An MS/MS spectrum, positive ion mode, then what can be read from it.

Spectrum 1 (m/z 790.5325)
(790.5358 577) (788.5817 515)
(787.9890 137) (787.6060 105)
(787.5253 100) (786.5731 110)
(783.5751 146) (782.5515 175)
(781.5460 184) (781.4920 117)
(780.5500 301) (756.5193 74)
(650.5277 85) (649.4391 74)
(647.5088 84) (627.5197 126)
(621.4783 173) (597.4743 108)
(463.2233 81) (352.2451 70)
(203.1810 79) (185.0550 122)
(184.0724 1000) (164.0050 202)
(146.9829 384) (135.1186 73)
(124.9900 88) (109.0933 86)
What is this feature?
Assigned ions: 650.5277 C39H73NO4P+, 463.2233 C25H36O6P+, 146.9829 C4H4O4P+. Ion C45H77NO8P+, likely [M+H-H2O]+ of C45H78NO9P; structure open. RT = 12.4 min

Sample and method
Sample origin: Homo sapiens
Acquired on: maXis
Clinical group: cystic fibrosis
Method: LC-MS/MS, maXis
Material: lung tissue
Extract: ethyl acetate:methanol:water 2:2:1
Study: Cystic Fibrosis Lung Tissue
MassIVE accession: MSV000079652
